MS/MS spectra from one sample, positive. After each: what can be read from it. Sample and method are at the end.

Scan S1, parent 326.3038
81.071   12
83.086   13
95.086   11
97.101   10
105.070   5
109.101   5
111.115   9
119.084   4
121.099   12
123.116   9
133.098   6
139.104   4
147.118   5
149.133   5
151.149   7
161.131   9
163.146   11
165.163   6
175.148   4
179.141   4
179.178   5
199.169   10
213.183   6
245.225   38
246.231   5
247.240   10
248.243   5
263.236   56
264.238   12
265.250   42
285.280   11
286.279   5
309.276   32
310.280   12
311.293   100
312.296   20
Mass differences fit NH3 to 309.276. Composition C20H40NO2+; not identified further. Estimated probability 0.95. Elutes at 0.9 min.

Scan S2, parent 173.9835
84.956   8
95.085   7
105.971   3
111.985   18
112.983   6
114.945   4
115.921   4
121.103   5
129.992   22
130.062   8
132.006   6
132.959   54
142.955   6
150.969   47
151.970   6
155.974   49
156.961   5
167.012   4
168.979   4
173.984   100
Likely inorganic or metal-containing ion. Estimated probability 0.80. Elutes at 0.9 min.

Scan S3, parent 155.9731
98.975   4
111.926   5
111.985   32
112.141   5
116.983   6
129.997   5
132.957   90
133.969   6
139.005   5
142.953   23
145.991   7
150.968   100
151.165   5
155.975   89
Likely inorganic or metal-containing ion. Estimated probability 0.80. Elutes at 0.9 min.

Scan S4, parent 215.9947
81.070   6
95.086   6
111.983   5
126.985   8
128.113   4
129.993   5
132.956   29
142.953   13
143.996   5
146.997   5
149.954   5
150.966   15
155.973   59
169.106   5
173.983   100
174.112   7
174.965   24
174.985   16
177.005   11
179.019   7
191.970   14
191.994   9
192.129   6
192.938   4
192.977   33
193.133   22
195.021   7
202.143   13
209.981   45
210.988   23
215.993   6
Likely inorganic or metal-containing ion. Estimated probability 0.80. Elutes at 0.9 min.

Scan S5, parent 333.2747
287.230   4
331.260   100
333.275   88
Composition C20H38NaO2+; not identified further. This ion alone may not settle the call. Elutes at 1.0 min.

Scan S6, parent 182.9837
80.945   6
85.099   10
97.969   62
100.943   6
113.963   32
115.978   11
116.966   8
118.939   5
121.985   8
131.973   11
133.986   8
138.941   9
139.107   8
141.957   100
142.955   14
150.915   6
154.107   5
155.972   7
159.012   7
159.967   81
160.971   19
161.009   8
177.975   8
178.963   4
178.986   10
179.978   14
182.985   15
Likely inorganic or metal-containing ion. Estimated probability 0.80. Elutes at 1.0 min.

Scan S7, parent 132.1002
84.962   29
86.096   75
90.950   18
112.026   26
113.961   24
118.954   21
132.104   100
Mass differences fit CH2O2 to 86.096. By mass alone: 86.096 C5H12N+. Elutes at 1.2 min.

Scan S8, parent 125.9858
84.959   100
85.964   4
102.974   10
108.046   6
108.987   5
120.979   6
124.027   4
Likely calcium adduct ion: CaC3H4NO2+. Estimated probability 0.65. Elutes at 1.2 min.

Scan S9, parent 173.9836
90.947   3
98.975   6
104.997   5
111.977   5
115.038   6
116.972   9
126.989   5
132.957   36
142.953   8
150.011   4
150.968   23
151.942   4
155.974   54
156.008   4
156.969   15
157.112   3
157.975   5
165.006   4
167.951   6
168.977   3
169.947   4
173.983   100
Likely inorganic or metal-containing ion. Estimated probability 0.80. Elutes at 1.4 min.

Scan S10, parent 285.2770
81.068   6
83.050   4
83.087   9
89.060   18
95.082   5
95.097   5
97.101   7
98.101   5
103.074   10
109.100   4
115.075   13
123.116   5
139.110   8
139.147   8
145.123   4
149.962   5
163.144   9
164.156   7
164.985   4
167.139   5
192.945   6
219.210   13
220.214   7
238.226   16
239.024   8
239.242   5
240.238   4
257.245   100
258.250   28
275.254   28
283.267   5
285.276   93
Mass differences fit C2H4 to 257.245. Tentatively ethyl hexadecanoate, CCCCCCCCCCCCCCCC(=O)OCC or a related isomer (C18H36O2, [M+H]+). Likely class: Fatty Acyls. Estimated probability 0.55. Elutes at 1.4 min.
Structure candidates for C18H36O2 [M+H]+, most likely first: ethyl hexadecanoate, CCCCCCCCCCCCCCCC(=O)OCC (21%); stearic acid, CCCCCCCCCCCCCCCCCC(=O)O (11%); none of these (68%)

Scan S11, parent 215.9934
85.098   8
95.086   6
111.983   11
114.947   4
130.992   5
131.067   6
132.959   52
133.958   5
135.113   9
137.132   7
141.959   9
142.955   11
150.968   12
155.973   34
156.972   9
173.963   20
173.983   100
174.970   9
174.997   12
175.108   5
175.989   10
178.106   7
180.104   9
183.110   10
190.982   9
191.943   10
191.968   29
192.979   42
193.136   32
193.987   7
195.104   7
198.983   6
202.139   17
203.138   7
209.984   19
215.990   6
Likely inorganic or metal-containing ion. A better scan would help confirm this. Estimated probability 0.78. Elutes at 1.4 min.

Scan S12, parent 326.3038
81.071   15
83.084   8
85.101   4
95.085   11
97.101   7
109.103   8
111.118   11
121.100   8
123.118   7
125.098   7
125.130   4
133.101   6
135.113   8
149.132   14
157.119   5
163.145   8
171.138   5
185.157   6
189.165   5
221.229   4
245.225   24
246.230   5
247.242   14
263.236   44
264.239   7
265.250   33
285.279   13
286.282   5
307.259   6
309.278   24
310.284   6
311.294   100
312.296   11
Mass differences fit NH3 to 309.278. Composition C20H40NO2+; not identified further. Estimated probability 0.95. Elutes at 1.4 min.

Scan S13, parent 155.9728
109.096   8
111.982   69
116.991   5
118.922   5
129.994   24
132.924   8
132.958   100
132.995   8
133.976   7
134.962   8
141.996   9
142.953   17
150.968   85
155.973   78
Likely inorganic or metal-containing ion. Estimated probability 0.80. Elutes at 1.4 min.

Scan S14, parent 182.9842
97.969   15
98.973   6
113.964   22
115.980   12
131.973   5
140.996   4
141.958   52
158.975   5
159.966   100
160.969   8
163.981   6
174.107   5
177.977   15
Likely inorganic or metal-containing ion. Estimated probability 0.80. Elutes at 1.6 min.

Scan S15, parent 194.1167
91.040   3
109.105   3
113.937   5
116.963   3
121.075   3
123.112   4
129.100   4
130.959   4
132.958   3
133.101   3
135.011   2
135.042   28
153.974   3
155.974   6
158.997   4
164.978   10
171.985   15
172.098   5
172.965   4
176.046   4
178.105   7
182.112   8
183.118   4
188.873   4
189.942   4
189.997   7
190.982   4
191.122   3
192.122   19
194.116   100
Mass differences fit C3H9N to 135.042. Composition C11H16NO2+; not identified further. A better scan would help confirm this. Elutes at 1.6 min.

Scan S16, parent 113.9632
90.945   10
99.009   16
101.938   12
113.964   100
Likely inorganic or metal-containing ion. A better scan would help confirm this. Estimated probability 0.78. Elutes at 1.6 min.

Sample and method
MS platform: maXis
This injection: run type: blank
Title: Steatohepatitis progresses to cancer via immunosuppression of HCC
